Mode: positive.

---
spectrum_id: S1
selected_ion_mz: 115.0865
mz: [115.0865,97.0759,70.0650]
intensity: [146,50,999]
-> The ion is C5H11N2O+. Likely class: Carboxylic acids and derivatives. Confidence 1.00. Elutes at 849 s. Energy setting: 50.
Assigned peaks: 115.0865 precursor | 97.0759 C5H9N2+ (loss of H2O) | 70.0650 C4H8N+ (loss of CH3NO)
Possible structures (probability): Ornithine, NCCCC(N)C(=O)O as [M+H-H2O]+ (0.30) | prolinamide, NC(=O)C1CCCN1 as [M+H]+ (0.07) | 3-aminopiperidin-2-one, NC1CCCNC1=O as [M+H]+ (0.04) | other (0.59)

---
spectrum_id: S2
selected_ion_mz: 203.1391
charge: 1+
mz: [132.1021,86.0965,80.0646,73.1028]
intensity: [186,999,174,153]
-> C9H19N2O3+; most likely C9H18N2O3 as [M+H]+. No structure assigned. Confidence 0.79. Elutes at 849 s. Energy setting: 50.
Assigned peaks: 132.1021 C6H14NO2+ (loss of C3H5NO) | 86.0965 C5H12N+
Possible structures for C9H18N2O3 [M+H]+ (probability): Ala-Ile, CCC(C)C(NC(=O)C(C)N)C(=O)O (0.30) | Ala-Leu, CC(C)CC(NC(=O)C(C)N)C(=O)O (0.08) | other (0.62)

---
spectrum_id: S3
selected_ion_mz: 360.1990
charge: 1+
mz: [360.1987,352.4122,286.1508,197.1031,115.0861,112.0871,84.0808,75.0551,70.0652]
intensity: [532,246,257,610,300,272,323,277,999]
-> Tentative composition C13H26N7O5+. Confidence 0.68. Elutes at 849 s. Energy setting: 50.
Assigned peaks: 360.1987 precursor | 286.1508 C11H20N5O4+ (loss of C2H6N2O) | 197.1031 C8H13N4O2+ | 115.0861 C5H11N2O+ | 112.0871 C5H10N3+ | 84.0808 C5H10N+ | 75.0551 C2H7N2O+ | 70.0652 C4H8N+
Possible structures for C13H25N7O5 [M+H]+ (probability): Gly-Arg-Gln, NCC(=O)NC(CCCN=C(N)N)C(=O)NC(CCC(N)=O)C(=O)O (0.10) | other (0.90)

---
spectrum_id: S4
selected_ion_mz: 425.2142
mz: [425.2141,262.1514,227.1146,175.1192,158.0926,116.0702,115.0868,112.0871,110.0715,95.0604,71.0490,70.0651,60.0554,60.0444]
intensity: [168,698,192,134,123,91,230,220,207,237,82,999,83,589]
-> [M+H]+ of C18H28N6O6; a weak lead is Ser-Arg-Tyr, NC(N)=NCCCC(NC(=O)C(N)CO)C(=O)NC(Cc1ccc(O)cc1)C(=O)O or something close to it. Confidence 0.53. Elutes at 850 s. Energy setting: 50.
Assigned peaks: 425.2141 precursor | 262.1514 C9H20N5O4+ | 175.1192 C6H15N4O2+ | 158.0926 C6H12N3O2+ | 116.0702 C5H10NO2+ | 115.0868 C5H11N2O+ | 112.0871 C5H10N3+ | 110.0715 C5H8N3+ | 95.0604 C5H7N2+ | 71.0490 C4H7O+ | 70.0651 C4H8N+ | 60.0444 C2H6NO+
Possible structures for C18H28N6O6 [M+H]+ (probability): Ser-Arg-Tyr, NC(N)=NCCCC(NC(=O)C(N)CO)C(=O)NC(Cc1ccc(O)cc1)C(=O)O (0.36) | other (0.64)

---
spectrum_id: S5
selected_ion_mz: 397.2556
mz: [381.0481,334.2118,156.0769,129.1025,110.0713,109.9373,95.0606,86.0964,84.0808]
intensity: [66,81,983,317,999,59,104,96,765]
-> [M+H]+ of C18H32N6O4; a weak lead is CC(C)CC(NC(=O)C(N)CCCCN)C(=O)NC(Cc1cnc[nH]1)C(=O)O or something close to it. Likely class: Polypeptides. Confidence 0.52. Elutes at 850 s. Energy setting: 50.
Assigned peaks: 156.0769 C6H10N3O2+ | 129.1025 C6H13N2O+ | 110.0713 C5H8N3+ | 95.0606 C5H7N2+ | 86.0964 C5H12N+ | 84.0808 C5H10N+
Possible structures for C18H32N6O4 [M+H]+ (probability): CC(C)CC(NC(=O)C(N)CCCCN)C(=O)NC(Cc1cnc[nH]1)C(=O)O (0.07) | CCC(C)C(NC(=O)C(N)CCCCN)C(=O)NC(Cc1cnc[nH]1)C(=O)O (0.07) | other (0.86)

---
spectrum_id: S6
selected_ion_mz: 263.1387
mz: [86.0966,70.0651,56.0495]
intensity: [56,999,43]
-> [M+H]+ of C14H18N2O3; probably Prolylyphenylalanine, O=C(O)C(Cc1ccccc1)NC(=O)C1CCCN1 or a near isomer. Confidence 0.82. Elutes at 850 s. Energy setting: 50.
Assigned peaks: 86.0966 C5H12N+ | 70.0651 C4H8N+ | 56.0495 C3H6N+
Possible structures for C14H18N2O3 [M+H]+ (probability): Prolylyphenylalanine, O=C(O)C(Cc1ccccc1)NC(=O)C1CCCN1 (0.36) | other (0.64)

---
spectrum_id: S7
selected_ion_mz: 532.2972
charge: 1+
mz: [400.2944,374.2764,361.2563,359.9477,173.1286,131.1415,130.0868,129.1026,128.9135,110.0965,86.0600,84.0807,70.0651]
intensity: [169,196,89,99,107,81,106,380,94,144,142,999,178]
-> Low-mass fragments fit 173.1286 C8H17N2O2+, 129.1026 C6H13N2O+, 110.0965 C7H12N+, 86.0600 C4H8NO+, 84.0807 C5H10N+, 70.0651 C4H8N+. Often a marker: 84.0807 (lysine or pipecolate immonium), 70.0651 (proline immonium); isomers are possible. Formula candidates: C23H42N5O9+ (75% of fragment height). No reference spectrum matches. Elutes at 850 s. Energy setting: 50.

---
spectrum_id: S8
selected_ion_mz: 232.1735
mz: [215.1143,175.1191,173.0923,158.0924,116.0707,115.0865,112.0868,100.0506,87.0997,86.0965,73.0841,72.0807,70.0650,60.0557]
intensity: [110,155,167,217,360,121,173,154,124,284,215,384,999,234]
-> C11H23N2O3+; most likely C11H22N2O3 as [M+H]+. No structure assigned. The selected precursor is its M+1 isotope peak. Confidence 0.82. The spectrum may be mixed. Elutes at 850 s. Energy setting: 50.

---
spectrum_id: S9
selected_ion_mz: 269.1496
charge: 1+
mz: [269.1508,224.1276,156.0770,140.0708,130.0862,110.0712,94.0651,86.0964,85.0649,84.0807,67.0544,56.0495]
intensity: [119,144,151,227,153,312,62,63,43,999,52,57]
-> Tentative composition C13H21N2O4+. Confidence 0.79. Elutes at 850 s. Energy setting: 50.
Assigned peaks: 269.1508 precursor | 224.1276 C12H18NO3+ (loss of CH3NO) | 140.0708 C7H10NO2+ | 130.0862 C6H12NO2+ | 94.0651 C6H8N+ | 86.0964 C5H12N+ | 85.0649 C5H9O+ | 84.0807 C5H10N+ | 67.0544 C5H7+ | 56.0495 C3H6N+

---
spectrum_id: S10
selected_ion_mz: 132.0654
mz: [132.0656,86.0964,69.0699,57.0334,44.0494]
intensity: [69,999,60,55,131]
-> The ion is C5H10NO3+. Much of the strong signal is not assigned to this ion. The spectrum may be mixed. Elutes at 850 s. Energy setting: 50.

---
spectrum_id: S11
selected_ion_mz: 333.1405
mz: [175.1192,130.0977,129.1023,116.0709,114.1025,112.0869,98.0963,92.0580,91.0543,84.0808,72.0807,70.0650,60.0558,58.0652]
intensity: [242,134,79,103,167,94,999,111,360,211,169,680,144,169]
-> Low-mass fragments fit 130.0977 C5H12N3O+, 129.1023 C6H13N2O+, 116.0709 C5H10NO2+, 114.1025 C5H12N3+, 112.0869 C5H10N3+, 98.0963 C6H12N+, 91.0543 C7H7+, 84.0808 C5H10N+, 72.0807 C4H10N+, 70.0650 C4H8N+, 58.0652 C3H8N+. Often a marker: 91.0543 (benzyl or tropylium), 84.0808 (lysine or pipecolate immonium), 70.0650 (proline immonium); isomers are possible. Formula candidates: C12H21N4O7+ (85% of fragment height). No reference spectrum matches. Elutes at 851 s. Energy setting: 50.

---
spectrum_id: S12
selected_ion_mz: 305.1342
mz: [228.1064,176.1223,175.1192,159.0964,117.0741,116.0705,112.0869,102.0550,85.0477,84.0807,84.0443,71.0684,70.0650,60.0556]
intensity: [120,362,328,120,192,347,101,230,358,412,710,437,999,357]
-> Tentative composition C12H21N2O7+. Confidence 0.61. The spectrum may be mixed. Elutes at 851 s. Energy setting: 50.
Assigned peaks: 116.0705 C5H10NO2+ | 102.0550 C4H8NO2+ | 84.0807 C5H10N+ | 84.0443 C4H6NO+ | 70.0650 C4H8N+

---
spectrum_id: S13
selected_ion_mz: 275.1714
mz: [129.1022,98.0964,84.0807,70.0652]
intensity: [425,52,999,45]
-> [M+H]+ of C11H22N4O4; a weak lead is Lys-Gln, NCCCCC(N)C(=O)NC(CCC(N)=O)C(=O)O or something close to it. Likely class: Carboxylic acids and derivatives. Confidence 0.58. Elutes at 851 s. Energy setting: 50.
Assigned peaks: 129.1022 C6H13N2O+ | 98.0964 C6H12N+ | 84.0807 C5H10N+ | 70.0652 C4H8N+
Possible structures for C11H22N4O4 [M+H]+ (probability): Lys-Gln, NCCCCC(N)C(=O)NC(CCC(N)=O)C(=O)O (0.58) | other (0.42)

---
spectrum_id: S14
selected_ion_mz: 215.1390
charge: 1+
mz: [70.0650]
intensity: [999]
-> [M+H]+ of C10H18N2O3; probably H-Pro-Val-OH, CC(C)C(NC(=O)C1CCCN1)C(=O)O or a near isomer. Confidence 0.78. Elutes at 851 s. Energy setting: 50.
Assigned peaks: 70.0650 C4H8N+
Possible structures for C10H18N2O3 [M+H]+ (probability): H-Pro-Val-OH, CC(C)C(NC(=O)C1CCCN1)C(=O)O (0.78) | other (0.22)

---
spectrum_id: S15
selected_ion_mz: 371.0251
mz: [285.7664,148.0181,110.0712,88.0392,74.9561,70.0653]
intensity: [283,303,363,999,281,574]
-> Tentative composition C6H17N2O12P2+. This scan alone may not settle the call. Confidence 0.85. Elutes at 851 s. Energy setting: 50.
Assigned peaks: 88.0392 C3H6NO2+ | 70.0653 C4H8N+
Possible structures for C3H8NO6P [2M+H]+ (probability): O-phosphoserine, NC(COP(=O)(O)O)C(=O)O (0.30) | other (0.70)

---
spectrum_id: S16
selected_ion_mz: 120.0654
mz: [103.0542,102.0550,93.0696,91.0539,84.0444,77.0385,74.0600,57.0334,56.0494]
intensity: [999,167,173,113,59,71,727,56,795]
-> The ion is C4H10NO3+. Likely class: Carboxylic acids and derivatives. Confidence 1.00. Elutes at 852 s. Energy setting: 50.
Assigned peaks: 102.0550 C4H8NO2+ (loss of H2O) | 84.0444 C4H6NO+ (loss of 2 H2O) | 74.0600 C3H8NO+ (loss of CH2O2) | 57.0334 C3H5O+ (loss of CH5NO2) | 56.0494 C3H6N+ (loss of CH2O2 + H2O)

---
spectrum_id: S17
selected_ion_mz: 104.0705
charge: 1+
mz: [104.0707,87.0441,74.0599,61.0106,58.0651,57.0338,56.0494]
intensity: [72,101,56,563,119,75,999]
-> C4H10NO2+; most likely C4H9NO2 as [M+H]+. No structure assigned. Confidence 0.86. Elutes at 852 s. Energy setting: 50.
Assigned peaks: 104.0707 precursor | 87.0441 C4H7O2+ (loss of NH3) | 74.0599 C3H8NO+ (loss of CH2O) | 58.0651 C3H8N+ (loss of CH2O2) | 57.0338 C3H5O+ (loss of CH5NO) | 56.0494 C3H6N+ (loss of CH4O2)
Possible structures for C4H9NO2 [M+H]+ (probability): (3-aminooxetan-3-yl)methanol, NC1(CO)COC1 (0.11) | other (0.89)

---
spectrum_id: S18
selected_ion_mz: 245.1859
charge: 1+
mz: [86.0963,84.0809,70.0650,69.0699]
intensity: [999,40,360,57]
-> [M+H]+ of C12H24N2O3; a weak lead is H-Leu-Ile-OH, CCC(C)C(NC(=O)C(N)CC(C)C)C(=O)O or something close to it. Confidence 0.57. Elutes at 852 s. Energy setting: 50.
Assigned peaks: 86.0963 C5H12N+ | 84.0809 C5H10N+ | 70.0650 C4H8N+ | 69.0699 C5H9+

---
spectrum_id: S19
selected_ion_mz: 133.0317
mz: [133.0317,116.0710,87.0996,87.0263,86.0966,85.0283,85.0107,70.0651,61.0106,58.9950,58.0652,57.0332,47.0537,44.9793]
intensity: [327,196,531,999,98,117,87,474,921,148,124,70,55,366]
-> Mass differences fit CH2O2 to 87.0263. Low-mass fragments fit 85.0283 C4H5O2+, 57.0332 C3H5O+. No confident formula. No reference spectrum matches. The spectrum may be mixed. Elutes at 852 s. Energy setting: 50.

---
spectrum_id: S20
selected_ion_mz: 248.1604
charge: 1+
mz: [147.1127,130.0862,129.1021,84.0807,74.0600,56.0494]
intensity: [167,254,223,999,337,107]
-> [M+H]+ of C10H21N3O4; probably Thr-Lys, CC(O)C(N)C(=O)NC(CCCCN)C(=O)O or a near isomer. Confidence 0.73. Elutes at 853 s. Energy setting: 50.
Assigned peaks: 147.1127 C6H15N2O2+ | 130.0862 C6H12NO2+ | 129.1021 C6H13N2O+ | 84.0807 C5H10N+ | 74.0600 C3H8NO+ | 56.0494 C3H6N+
Possible structures for C10H21N3O4 [M+H]+ (probability): Thr-Lys, CC(O)C(N)C(=O)NC(CCCCN)C(=O)O (0.73) | other (0.27)

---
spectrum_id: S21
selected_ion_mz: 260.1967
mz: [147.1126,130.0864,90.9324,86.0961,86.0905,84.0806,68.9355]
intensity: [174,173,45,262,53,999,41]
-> [M+H]+ of C12H25N3O3; a weak lead is H-Lys-Leu-OH, CC(C)CC(NC(=O)C(N)CCCCN)C(=O)O or something close to it. Confidence 0.55. Elutes at 853 s. Energy setting: 50.
Assigned peaks: 147.1126 C6H15N2O2+ | 130.0864 C6H12NO2+ | 86.0961 C5H12N+ | 84.0806 C5H10N+
Possible structures for C12H25N3O3 [M+H]+ (probability): H-Lys-Leu-OH, CC(C)CC(NC(=O)C(N)CCCCN)C(=O)O (0.55) | Lysyl-Isoleucine, CCC(C)C(NC(=O)C(N)CCCCN)C(=O)O (0.04) | other (0.41)

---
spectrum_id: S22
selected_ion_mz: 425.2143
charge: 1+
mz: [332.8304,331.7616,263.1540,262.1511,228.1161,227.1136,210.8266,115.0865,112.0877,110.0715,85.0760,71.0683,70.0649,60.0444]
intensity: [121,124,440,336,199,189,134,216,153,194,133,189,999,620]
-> [M+H]+ of C18H28N6O6; a weak lead is Ser-Arg-Tyr, NC(N)=NCCCC(NC(=O)C(N)CO)C(=O)NC(Cc1ccc(O)cc1)C(=O)O or something close to it. Likely class: Polypeptides. Confidence 0.52. Elutes at 853 s. Energy setting: 50.
Assigned peaks: 262.1511 C9H20N5O4+ | 227.1136 C9H15N4O3+ | 115.0865 C5H11N2O+ | 112.0877 C5H10N3+ | 110.0715 C5H8N3+ | 85.0760 C4H9N2+ | 70.0649 C4H8N+ | 60.0444 C2H6NO+
Possible structures for C18H28N6O6 [M+H]+ (probability): Ser-Arg-Tyr, NC(N)=NCCCC(NC(=O)C(N)CO)C(=O)NC(Cc1ccc(O)cc1)C(=O)O (0.41) | other (0.59)

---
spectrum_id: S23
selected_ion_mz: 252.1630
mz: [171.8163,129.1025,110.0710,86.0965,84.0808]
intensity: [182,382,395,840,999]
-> Low-mass fragments fit 86.0965 C5H12N+. Often a marker: 86.0965 (leucine or isoleucine immonium); isomers are possible. No confident formula. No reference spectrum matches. Elutes at 853 s. Energy setting: 50.

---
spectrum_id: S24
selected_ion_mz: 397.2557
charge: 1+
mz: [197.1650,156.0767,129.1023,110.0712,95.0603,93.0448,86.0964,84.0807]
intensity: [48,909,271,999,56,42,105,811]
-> [M+H]+ of C18H32N6O4; a weak lead is CC(C)CC(NC(=O)C(N)CCCCN)C(=O)NC(Cc1cnc[nH]1)C(=O)O or something close to it. Confidence 0.52. Elutes at 854 s. Energy setting: 50.
Assigned peaks: 197.1650 C11H21N2O+ | 156.0767 C6H10N3O2+ | 129.1023 C6H13N2O+ | 110.0712 C5H8N3+ | 95.0603 C5H7N2+ | 93.0448 C5H5N2+ | 86.0964 C5H12N+ | 84.0807 C5H10N+
Possible structures for C18H32N6O4 [M+H]+ (probability): CC(C)CC(NC(=O)C(N)CCCCN)C(=O)NC(Cc1cnc[nH]1)C(=O)O (0.07) | CCC(C)C(NC(=O)C(N)CCCCN)C(=O)NC(Cc1cnc[nH]1)C(=O)O (0.07) | other (0.86)

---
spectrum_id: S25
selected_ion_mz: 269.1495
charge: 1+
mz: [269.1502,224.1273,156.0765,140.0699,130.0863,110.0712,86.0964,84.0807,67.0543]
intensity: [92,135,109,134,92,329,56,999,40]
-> Tentative composition C13H21N2O4+. Likely class: Carboxylic acids and derivatives. Confidence 0.79. Elutes at 855 s. Energy setting: 50.
Assigned peaks: 269.1502 precursor | 224.1273 C12H18NO3+ (loss of CH3NO) | 140.0699 C7H10NO2+ | 130.0863 C6H12NO2+ | 86.0964 C5H12N+ | 84.0807 C5H10N+ | 67.0543 C5H7+

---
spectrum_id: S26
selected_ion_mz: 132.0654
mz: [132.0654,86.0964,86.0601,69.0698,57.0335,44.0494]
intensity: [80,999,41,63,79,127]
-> The ion is C5H10NO3+. Much of the strong signal is not assigned to this ion. The spectrum may be mixed. Elutes at 855 s. Energy setting: 50.

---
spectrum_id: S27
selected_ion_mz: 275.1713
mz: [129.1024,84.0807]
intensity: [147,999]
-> [M+H]+ of C11H22N4O4; a weak lead is Lys-Gln, NCCCCC(N)C(=O)NC(CCC(N)=O)C(=O)O or something close to it. Likely class: Carboxylic acids and derivatives. Confidence 0.59. The spectrum may be mixed. Elutes at 856 s. Energy setting: 50.
Assigned peaks: 129.1024 C6H13N2O+ | 84.0807 C5H10N+
Possible structures for C11H22N4O4 [M+H]+ (probability): Lys-Gln, NCCCCC(N)C(=O)NC(CCC(N)=O)C(=O)O (0.59) | other (0.41)

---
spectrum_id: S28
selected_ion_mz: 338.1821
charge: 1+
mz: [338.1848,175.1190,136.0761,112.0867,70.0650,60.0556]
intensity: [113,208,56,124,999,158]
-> [M+H]+ of C15H23N5O4; a weak lead is Arginyltyrosine, N=C(N)NCCCC(N)C(=O)NC(Cc1ccc(O)cc1)C(=O)O or something close to it. Likely class: Carboxylic acids and derivatives. Confidence 0.51. Elutes at 856 s. Energy setting: 50.
Assigned peaks: 338.1848 precursor | 175.1190 C6H15N4O2+ | 136.0761 C8H10NO+ | 112.0867 C5H10N3+ | 70.0650 C4H8N+
Possible structures for C15H23N5O4 [M+H]+ (probability): Arginyltyrosine, N=C(N)NCCCC(N)C(=O)NC(Cc1ccc(O)cc1)C(=O)O (0.13) | Kyotorphin, N=C(N)NCCCC(NC(=O)C(N)Cc1ccc(O)cc1)C(=O)O (0.10) | other (0.77)

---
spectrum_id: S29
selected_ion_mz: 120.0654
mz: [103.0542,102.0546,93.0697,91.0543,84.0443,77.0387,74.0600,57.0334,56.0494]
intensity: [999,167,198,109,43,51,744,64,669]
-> The ion is C4H10NO3+. Likely class: Carboxylic acids and derivatives. Confidence 1.00. Elutes at 857 s. Energy setting: 50.
Assigned peaks: 102.0546 C4H8NO2+ (loss of H2O) | 84.0443 C4H6NO+ (loss of 2 H2O) | 74.0600 C3H8NO+ (loss of CH2O2) | 57.0334 C3H5O+ (loss of CH5NO2) | 56.0494 C3H6N+ (loss of CH2O2 + H2O)

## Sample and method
Organism: Escherichia coli
MS platform: Thermo Orbitrap Exploris 240
Dose: 4x MIC
Material: culture supernatant
Time: 0 h
Strain: clinical isolate
Title: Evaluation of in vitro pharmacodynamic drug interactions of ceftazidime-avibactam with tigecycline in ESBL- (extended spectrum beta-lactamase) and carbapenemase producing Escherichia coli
